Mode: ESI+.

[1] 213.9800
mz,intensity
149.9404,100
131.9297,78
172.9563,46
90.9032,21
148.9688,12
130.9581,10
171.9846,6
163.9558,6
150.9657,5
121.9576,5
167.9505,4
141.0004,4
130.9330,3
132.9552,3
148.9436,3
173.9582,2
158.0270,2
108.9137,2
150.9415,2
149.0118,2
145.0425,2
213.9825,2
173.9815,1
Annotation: Reads as inorganic or metal-containing ion. (p = 0.80). Retention time: 7.7 min.

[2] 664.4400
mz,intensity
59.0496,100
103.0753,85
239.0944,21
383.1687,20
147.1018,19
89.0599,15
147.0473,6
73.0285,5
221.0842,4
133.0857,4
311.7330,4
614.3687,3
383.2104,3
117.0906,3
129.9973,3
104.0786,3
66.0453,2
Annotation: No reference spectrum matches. Tentative formulas, best first: C37H62NO9+, score 0.22. By mass alone: 147.1018 C7H15O3+, 103.0753 C5H11O2+, 89.0599 C4H9O2+, 59.0496 C3H7O+. Possible markers: 89.0599 (polyethylene glycol unit). Retention time: 7.8 min.

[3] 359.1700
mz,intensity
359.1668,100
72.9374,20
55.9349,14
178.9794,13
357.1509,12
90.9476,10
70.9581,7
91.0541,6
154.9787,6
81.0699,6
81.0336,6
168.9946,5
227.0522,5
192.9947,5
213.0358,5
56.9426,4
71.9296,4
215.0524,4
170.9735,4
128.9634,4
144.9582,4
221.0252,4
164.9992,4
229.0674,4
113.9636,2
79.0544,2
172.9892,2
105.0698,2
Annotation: Likely iron adduct ion: FeC17H35O2S+. (p = 0.81). Retention time: 7.9 min.

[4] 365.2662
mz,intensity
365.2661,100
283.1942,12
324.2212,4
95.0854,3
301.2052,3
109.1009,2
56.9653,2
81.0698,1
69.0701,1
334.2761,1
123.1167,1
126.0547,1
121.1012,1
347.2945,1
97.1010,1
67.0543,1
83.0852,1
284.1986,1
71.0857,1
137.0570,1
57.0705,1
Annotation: Ion formula C20H38NaO4+; adduct and structure open. Another ion of the same compound would help confirm this. Retention time: 7.7 min.

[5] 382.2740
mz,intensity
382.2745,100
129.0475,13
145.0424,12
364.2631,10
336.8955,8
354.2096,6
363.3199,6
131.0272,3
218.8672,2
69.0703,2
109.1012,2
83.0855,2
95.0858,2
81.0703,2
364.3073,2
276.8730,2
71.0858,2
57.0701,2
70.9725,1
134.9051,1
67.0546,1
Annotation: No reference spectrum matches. No confident formula. Mass differences fit H2O to 364.2631. By mass alone: 109.1012 C8H13+, 95.0858 C7H11+, 83.0855 C6H11+, 81.0703 C6H9+, 71.0858 C5H11+, 69.0703 C5H9+, 67.0546 C5H7+, 57.0701 C4H9+. Retention time: 7.8 min.

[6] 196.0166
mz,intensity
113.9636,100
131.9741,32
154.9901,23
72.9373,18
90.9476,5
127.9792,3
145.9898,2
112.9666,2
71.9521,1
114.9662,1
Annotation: Reads as inorganic or metal-containing ion. (p = 0.80). Retention time: 7.7 min.

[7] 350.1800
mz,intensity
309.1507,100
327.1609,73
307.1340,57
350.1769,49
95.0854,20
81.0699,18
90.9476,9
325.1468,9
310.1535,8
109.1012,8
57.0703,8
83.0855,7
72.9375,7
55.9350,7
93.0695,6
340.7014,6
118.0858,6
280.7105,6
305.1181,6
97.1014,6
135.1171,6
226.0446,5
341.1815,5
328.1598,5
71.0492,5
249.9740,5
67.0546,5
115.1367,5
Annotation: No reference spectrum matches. No confident formula. By mass alone: 118.0858 C5H12NO2+, 109.1012 C8H13+, 97.1014 C7H13+, 95.0854 C7H11+, 93.0695 C7H9+, 83.0855 C6H11+, 81.0699 C6H9+, 57.0703 C4H9+. Retention time: 7.7 min.

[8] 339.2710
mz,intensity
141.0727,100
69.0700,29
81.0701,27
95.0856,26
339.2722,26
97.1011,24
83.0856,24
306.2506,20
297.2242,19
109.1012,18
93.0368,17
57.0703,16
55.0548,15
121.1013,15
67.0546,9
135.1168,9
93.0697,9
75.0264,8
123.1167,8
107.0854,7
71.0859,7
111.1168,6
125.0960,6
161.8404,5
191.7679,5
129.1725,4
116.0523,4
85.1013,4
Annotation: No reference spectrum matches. Tentative formulas, best first: C21H39OS+, score 0.78. Mass differences fit C3H6 to 297.2242. By mass alone: 121.1013 C9H13+, 109.1012 C8H13+, 97.1011 C7H13+, 95.0856 C7H11+, 83.0856 C6H11+, 81.0701 C6H9+, 69.0700 C5H9+, 57.0703 C4H9+. Retention time: 7.7 min.

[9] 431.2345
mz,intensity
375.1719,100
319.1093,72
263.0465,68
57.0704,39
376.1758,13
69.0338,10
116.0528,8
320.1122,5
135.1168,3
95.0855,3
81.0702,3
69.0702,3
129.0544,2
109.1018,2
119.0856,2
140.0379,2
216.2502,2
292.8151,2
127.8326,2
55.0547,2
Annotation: C25H36O4P+; most likely C25H35O4P as [M+H]+. No structure assigned. (p = 0.72). Retention time: 7.7 min.

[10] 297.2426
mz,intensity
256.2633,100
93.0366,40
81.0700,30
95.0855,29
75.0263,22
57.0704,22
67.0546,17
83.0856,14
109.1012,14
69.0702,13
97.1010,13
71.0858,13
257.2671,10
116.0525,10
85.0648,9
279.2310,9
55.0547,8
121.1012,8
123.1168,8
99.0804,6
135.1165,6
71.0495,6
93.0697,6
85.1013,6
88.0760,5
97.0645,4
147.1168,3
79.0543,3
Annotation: Ion formula C18H33O3+; adduct and structure open. (p = 1.00). Retention time: 7.9 min.

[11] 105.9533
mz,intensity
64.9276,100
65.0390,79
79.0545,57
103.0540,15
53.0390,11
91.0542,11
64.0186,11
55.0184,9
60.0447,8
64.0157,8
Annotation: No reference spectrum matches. No confident formula. Retention time: 7.8 min.

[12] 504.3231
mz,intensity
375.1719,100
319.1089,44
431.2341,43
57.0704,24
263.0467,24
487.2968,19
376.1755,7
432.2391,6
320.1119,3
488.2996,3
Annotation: Tentatively CC(C)(C)c1cc2c(c(C(C)(C)C)c1)OP(=O)(O)Oc1c(cc(C(C)(C)C)cc1C(C)(C)C)C2 (C29H43O4P, [M+NH4]+). (p = 0.62). Retention time: 7.7 min.
Ranked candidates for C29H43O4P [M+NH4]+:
  0.62 CC(C)(C)c1cc2c(c(C(C)(C)C)c1)OP(=O)(O)Oc1c(cc(C(C)(C)C)cc1C(C)(C)C)C2
  0.38 not listed

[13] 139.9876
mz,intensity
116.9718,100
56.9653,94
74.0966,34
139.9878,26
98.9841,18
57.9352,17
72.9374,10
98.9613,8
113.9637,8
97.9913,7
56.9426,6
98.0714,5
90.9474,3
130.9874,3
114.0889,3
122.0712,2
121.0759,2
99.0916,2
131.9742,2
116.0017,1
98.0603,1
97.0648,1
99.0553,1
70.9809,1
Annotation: Reads as inorganic or metal-containing ion. (p = 0.80). Retention time: 7.8 min.

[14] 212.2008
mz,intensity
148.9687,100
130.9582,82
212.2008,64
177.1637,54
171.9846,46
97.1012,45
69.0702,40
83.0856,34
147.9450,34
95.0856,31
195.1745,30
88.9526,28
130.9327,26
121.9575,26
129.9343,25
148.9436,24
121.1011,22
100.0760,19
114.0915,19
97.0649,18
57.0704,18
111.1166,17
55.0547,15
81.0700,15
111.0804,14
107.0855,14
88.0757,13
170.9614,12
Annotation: Ion formula C13H26NO+; adduct and structure open. This scan alone may not settle the call. (p = 0.98). Retention time: 7.8 min.

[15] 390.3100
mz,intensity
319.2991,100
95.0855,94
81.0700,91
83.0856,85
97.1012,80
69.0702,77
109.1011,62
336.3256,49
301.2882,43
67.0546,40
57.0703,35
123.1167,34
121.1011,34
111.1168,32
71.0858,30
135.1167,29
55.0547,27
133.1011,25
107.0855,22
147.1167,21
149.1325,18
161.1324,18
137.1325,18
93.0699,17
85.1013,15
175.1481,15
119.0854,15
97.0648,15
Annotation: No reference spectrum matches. No confident formula. By mass alone: 109.1011 C8H13+, 97.1012 C7H13+, 95.0855 C7H11+, 83.0856 C6H11+, 81.0700 C6H9+, 69.0702 C5H9+, 67.0546 C5H7+, 57.0703 C4H9+. Retention time: 7.7 min.

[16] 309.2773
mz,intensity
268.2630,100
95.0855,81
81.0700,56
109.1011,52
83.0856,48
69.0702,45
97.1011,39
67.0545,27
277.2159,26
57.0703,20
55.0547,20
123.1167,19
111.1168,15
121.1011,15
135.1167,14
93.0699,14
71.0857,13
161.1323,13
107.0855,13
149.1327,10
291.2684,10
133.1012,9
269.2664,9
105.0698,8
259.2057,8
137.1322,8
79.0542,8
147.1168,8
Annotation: Ion formula C20H37O2+; adduct and structure open. Class: Fatty Acyls. (p = 1.00). Retention time: 7.7 min.

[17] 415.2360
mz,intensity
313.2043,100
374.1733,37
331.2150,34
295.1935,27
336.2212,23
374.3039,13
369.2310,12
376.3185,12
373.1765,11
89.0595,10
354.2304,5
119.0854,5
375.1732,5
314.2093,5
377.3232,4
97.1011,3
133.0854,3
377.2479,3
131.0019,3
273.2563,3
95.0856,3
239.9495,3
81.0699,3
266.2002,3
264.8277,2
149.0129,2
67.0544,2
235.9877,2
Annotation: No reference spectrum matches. No confident formula. Mass differences fit CH2O2 to 369.2310. By mass alone: 119.0854 C9H11+, 89.0595 C4H9O2+. Retention time: 7.8 min.

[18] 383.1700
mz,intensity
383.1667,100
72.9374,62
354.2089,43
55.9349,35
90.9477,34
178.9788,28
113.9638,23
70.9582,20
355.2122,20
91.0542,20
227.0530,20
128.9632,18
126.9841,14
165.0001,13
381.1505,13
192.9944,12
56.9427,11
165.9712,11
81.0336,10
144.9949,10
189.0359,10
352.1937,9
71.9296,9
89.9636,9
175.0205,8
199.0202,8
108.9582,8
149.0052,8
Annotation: Likely iron adduct ion: FeC13H33N3O6+. This scan alone may not settle the call. (p = 0.81). Retention time: 7.8 min.

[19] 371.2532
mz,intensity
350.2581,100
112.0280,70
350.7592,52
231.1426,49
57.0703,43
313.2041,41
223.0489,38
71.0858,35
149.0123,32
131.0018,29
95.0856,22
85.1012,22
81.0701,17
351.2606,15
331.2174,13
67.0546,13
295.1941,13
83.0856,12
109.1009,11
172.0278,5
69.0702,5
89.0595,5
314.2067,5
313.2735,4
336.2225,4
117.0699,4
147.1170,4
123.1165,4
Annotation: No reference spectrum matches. No confident formula. By mass alone: 109.1009 C8H13+, 95.0856 C7H11+, 85.1012 C6H13+, 83.0856 C6H11+, 81.0701 C6H9+, 71.0858 C5H11+, 67.0546 C5H7+, 57.0703 C4H9+. Retention time: 7.8 min.

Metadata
Organism: Mus musculus
MS platform: Q Exactive
Study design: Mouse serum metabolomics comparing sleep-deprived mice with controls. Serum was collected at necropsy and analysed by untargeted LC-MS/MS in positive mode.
This injection: health: healthy; treatment: control (no sleep deprivation); material: serum; strain: C57BL/6N; extract: methanol-water (4:1); method: C18 reverse phase, positive mode, Q Exactive
Project: ONR Primary - plasma
